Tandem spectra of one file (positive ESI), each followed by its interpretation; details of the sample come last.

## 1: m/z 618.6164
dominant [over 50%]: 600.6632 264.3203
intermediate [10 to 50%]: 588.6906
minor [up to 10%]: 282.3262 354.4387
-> Likely inorganic or metal-containing ion. tR 24.9 min.

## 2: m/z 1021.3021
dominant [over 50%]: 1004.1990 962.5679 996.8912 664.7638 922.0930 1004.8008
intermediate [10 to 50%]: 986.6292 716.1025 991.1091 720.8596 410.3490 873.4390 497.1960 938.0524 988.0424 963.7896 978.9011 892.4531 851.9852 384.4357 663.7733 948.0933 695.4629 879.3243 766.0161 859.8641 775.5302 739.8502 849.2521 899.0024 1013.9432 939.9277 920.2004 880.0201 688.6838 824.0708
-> Ion formula probably C47H54N2NaO22+. Another ion of the same compound would help confirm this. Much of the strong signal is not assigned to this ion. tR 24.7 min.

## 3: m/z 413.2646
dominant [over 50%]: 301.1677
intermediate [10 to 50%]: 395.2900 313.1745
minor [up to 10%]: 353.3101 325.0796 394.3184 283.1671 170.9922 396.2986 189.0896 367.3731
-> Ion formula probably C24H38NaO4+. This scan alone may not settle the call. tR 25.0 min.

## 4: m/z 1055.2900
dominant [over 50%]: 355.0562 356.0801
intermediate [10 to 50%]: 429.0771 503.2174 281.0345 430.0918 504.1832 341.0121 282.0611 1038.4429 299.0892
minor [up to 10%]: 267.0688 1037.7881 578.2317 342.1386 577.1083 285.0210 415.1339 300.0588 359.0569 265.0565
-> Likely siloxane background ion. This scan alone may not settle the call. tR 25.1 min.

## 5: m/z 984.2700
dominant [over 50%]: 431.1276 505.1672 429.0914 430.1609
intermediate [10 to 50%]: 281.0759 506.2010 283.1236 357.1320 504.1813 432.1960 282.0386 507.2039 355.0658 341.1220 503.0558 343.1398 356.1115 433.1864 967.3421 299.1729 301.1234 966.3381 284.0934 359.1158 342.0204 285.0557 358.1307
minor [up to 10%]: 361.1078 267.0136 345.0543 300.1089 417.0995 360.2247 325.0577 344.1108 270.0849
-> Likely siloxane background ion. This scan alone may not settle the call. tR 24.7 min.

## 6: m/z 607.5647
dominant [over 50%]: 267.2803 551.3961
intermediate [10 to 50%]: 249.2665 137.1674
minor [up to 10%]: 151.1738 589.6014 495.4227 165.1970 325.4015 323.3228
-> Ion formula probably C39H75O4+. This scan alone may not settle the call. tR 25.1 min.

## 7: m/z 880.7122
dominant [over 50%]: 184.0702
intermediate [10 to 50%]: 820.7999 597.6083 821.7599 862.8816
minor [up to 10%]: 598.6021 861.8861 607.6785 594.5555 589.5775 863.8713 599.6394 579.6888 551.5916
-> Ion formula probably C52H99NO7P+. tR 24.9 min.

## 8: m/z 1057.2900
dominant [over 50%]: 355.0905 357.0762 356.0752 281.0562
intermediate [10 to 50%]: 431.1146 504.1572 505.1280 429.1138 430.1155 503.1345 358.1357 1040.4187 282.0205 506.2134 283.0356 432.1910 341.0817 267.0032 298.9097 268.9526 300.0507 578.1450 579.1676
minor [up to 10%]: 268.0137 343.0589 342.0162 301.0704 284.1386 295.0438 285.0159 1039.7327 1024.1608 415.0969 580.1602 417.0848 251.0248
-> Likely siloxane background ion. This scan alone may not settle the call. tR 25.2 min.

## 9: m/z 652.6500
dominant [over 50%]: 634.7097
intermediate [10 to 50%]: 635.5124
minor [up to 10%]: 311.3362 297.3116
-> Ion formula probably C42H84NO3+. What was isolated is the M+2 isotope of that ion. tR 25.4 min.

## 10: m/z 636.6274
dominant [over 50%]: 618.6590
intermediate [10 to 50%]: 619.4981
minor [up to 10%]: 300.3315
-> Ion formula C41H82NO3+; adduct and structure open. This scan alone may not settle the call. Much of the strong signal is not assigned to this ion. tR 25.0 min.

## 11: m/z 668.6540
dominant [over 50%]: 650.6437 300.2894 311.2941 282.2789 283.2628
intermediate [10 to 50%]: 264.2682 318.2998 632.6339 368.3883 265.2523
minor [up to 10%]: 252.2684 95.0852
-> Probably Cer 42:0;O3, C42H85NO4, as [M+H]+. tR 24.9 min.
Peak formulas, by exact mass: m/z 650.6437 C42H84NO3+ loss of H2O | m/z 632.6339 C42H82NO2+ loss of 2 H2O | m/z 368.3883 C24H50NO+ | m/z 318.2998 C18H40NO3+ | m/z 311.2941 C20H39O2+ | m/z 300.2894 C18H38NO2+ | m/z 283.2628 C18H35O2+ | m/z 282.2789 C18H36NO+ | m/z 265.2523 C18H33O+ | m/z 264.2682 C18H34N+ | m/z 252.2684 C17H34N+ | m/z 95.0852 C7H11+

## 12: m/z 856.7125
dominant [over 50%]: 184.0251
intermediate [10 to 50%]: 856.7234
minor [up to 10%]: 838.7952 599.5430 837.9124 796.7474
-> Ion formula probably C50H99NO7P+. This scan alone may not settle the call. tR 25.0 min.

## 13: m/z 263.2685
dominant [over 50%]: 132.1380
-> Ion formula probably C14H35N2O2+. tR 25.1 min.
Peak formulas, by exact mass: m/z 132.1380 C7H18NO+

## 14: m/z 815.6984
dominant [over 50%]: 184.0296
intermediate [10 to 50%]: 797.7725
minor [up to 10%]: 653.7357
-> Ion formula probably C47H96N2O6P+. This scan alone may not settle the call. tR 24.7 min.

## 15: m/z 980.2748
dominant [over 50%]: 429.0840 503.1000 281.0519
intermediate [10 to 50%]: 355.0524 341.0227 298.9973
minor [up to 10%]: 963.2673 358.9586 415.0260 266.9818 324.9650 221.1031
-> C45H51NNaO22+; most likely C45H51NO22 as [M+Na]+. No structure assigned. This scan alone may not settle the call. tR 24.7 min.
Peak formulas, by exact mass: m/z 429.0840 C12H22NaO15+ | m/z 415.0260 C17H12NaO11+ | m/z 324.9650 C6H6NaO14+ | m/z 281.0519 C12H11NO7+• | m/z 266.9818 C3H7O14+

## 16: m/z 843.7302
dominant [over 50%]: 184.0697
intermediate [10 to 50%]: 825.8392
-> Ion formula probably C49H100N2O6P+. tR 25.1 min.

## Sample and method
Instrument: LTQ Velos ETD
Sample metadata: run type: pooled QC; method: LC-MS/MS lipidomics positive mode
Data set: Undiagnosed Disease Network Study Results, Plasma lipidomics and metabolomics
